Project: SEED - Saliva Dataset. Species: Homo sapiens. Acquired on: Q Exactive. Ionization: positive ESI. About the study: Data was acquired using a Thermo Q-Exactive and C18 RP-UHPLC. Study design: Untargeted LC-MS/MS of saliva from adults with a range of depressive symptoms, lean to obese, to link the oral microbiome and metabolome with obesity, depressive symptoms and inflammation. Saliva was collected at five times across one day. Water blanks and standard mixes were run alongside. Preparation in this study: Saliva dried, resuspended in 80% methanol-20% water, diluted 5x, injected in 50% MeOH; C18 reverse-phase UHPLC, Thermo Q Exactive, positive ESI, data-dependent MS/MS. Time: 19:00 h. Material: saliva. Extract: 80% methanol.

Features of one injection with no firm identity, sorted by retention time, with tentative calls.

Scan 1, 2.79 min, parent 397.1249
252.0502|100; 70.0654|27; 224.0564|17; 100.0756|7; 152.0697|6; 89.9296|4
Low-mass fragments fit 100.0756 C5H10NO+, 70.0654 C4H8N+. Possible markers: 70.0654 (proline immonium). No formula scored well. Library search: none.

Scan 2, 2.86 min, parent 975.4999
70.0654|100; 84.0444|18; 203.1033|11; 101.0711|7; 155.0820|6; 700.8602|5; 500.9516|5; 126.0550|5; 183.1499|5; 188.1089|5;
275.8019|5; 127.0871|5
Best ion formula, uncertain: C45H68N12NaO11+. This ion alone may not settle the call.
Peak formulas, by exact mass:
- 70.0654 C4H8N+
- 84.0444 C4H6NO+
- 101.0711 C4H9N2O+
- 126.0550 C6H8NO2+
- 127.0871 C6H11N2O+
- 155.0820 C7H11N2O2+
- 183.1499 C10H19N2O+

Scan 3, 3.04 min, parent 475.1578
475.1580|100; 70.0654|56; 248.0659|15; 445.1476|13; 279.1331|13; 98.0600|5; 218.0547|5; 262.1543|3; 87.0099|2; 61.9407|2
Mass differences fit CH2O to 445.1476. Low-mass fragments fit 98.0600 C5H8NO+, 70.0654 C4H8N+. Possible markers: 70.0654 (proline immonium). No formula scored well. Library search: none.

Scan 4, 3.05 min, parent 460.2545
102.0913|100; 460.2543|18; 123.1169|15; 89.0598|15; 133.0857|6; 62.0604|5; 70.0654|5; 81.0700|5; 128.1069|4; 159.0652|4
Formula candidates: C22H38NO9+ (86% of fragment height). If C22H38NO9+: assigned ions: 133.0857 C6H13O3+, 123.1169 C9H15+, 89.0598 C4H9O2+, 81.0700 C6H9+. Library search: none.

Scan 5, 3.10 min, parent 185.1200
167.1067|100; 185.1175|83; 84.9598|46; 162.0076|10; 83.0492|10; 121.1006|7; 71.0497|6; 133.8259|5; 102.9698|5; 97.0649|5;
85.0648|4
Likely formula C10H16O3 ([M+H]+, ion C10H17O3+).
Peak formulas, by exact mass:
- 71.0497 C4H7O+ (C6H10O2 lost)
- 83.0492 C5H7O+ (C5H10O2 lost)
- 85.0648 C5H9O+ (C5H8O2 lost)
- 97.0649 C6H9O+ (C4H8O2 lost)
- 121.1006 C9H13+ (CH2O2 + H2O lost)
- 167.1067 C10H15O2+ (H2O lost)
- 185.1175 precursor

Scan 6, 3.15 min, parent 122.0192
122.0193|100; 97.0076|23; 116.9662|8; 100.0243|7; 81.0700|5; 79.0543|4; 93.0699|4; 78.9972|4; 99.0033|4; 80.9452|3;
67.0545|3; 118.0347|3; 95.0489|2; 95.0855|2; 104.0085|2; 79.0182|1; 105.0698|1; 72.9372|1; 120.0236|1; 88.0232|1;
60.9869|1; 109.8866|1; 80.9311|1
No formula scored well. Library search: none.

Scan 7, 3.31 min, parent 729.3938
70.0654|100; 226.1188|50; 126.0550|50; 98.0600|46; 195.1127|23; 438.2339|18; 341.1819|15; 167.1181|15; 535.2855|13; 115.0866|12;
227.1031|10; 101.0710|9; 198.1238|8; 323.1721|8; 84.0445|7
Likely formula C35H52N8O9 ([M+H]+, ion C35H53N8O9+). Likely class: Polypeptides.
Peak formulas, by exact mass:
- 70.0654 C4H8N+
- 84.0445 C4H6NO+
- 98.0600 C5H8NO+
- 101.0710 C4H9N2O+
- 115.0866 C5H11N2O+
- 126.0550 C6H8NO2+
- 167.1181 C9H15N2O+
- 195.1127 C10H15N2O2+
- 198.1238 C9H16N3O2+
- 226.1188 C10H16N3O3+
- 438.2339 C20H32N5O6+
Candidates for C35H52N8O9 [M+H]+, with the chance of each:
- 15% NC(=O)CCC(NC(=O)C1CCCN1C(=O)C1CCCN1C(=O)C1CCCN1C(=O)C1CCCN1C(=O)C1CCCN1)C(=O)N1CCCC1C(=O)O (in silico)
- 85% something else

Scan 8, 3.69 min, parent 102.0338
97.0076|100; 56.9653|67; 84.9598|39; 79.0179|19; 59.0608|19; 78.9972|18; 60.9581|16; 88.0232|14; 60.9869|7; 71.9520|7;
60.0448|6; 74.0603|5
No formula scored well. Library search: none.

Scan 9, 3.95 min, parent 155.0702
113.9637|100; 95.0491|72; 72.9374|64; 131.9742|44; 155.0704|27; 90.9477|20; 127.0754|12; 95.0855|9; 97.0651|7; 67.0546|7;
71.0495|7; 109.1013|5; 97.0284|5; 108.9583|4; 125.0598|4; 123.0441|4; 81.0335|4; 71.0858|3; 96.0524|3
Ion formula C8H11O3+; adduct and structure open. Some main peaks are unassigned, so the spectrum may be mixed.

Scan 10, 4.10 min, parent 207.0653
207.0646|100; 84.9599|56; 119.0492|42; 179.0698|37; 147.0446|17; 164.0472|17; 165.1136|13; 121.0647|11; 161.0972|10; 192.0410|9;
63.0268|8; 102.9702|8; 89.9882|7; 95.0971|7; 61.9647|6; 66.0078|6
Ion formula C11H11O4+; adduct and structure open.
Peak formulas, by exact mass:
- 119.0492 C8H7O+ (C3H4O3 lost)
- 121.0647 C8H9O+ (C3H2O3 lost)
- 147.0446 C9H7O2+ (C2H4O2 lost)
- 164.0472 C9H8O3+•
- 179.0698 C10H11O3+ (CO lost)
- 192.0410 C10H8O4+•
- 207.0646 precursor

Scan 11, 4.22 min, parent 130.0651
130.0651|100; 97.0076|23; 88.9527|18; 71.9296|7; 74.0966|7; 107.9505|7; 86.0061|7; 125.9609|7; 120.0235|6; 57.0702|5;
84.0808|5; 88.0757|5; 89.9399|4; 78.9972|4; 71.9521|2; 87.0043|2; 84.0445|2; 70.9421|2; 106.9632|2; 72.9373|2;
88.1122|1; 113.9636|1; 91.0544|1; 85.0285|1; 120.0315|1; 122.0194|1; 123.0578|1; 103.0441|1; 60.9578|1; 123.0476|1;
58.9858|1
Best ion formula, uncertain: C9H8N+.

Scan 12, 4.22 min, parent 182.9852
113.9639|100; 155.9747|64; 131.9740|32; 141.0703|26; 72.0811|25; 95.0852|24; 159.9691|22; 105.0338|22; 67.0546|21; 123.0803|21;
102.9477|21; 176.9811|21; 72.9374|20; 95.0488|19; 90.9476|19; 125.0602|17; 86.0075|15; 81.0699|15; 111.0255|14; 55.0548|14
Reads as inorganic or metal-containing ion. This scan alone may not settle the call.

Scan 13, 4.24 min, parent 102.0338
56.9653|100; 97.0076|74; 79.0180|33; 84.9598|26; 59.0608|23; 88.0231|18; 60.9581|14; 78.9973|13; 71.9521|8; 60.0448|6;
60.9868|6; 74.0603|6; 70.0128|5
No formula scored well. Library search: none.

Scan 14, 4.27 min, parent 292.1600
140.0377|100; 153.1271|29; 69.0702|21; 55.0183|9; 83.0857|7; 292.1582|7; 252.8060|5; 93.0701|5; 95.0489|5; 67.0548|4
Low-mass fragments fit 83.0857 C6H11+, 69.0702 C5H9+, 55.0183 C3H3O+. No formula scored well. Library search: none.

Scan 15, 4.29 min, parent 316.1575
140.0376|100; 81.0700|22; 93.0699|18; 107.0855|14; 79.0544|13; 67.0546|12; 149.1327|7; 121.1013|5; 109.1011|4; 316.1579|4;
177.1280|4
Best ion formula, uncertain: C15H26NO4S+.
Peak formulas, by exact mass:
- 67.0546 C5H7+
- 79.0544 C6H7+
- 81.0700 C6H9+
- 93.0699 C7H9+
- 107.0855 C8H11+
- 109.1011 C8H13+
- 121.1013 C9H13+ (C6H13NO4S lost)
- 140.0376 C3H10NO3S+ (C12H16O lost)
- 149.1327 C11H17+ (C4H9NO4S lost)
- 316.1579 precursor

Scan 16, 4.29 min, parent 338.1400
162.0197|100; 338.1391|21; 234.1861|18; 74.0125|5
Best ion formula, uncertain: C15H25NNaO4S+. This ion alone may not settle the call.
Peak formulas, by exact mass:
- 162.0197 C3H9NNaO3S+ (C12H16O lost)
- 234.1861 C15H24NO+ (HNaO3S lost)
- 338.1391 precursor
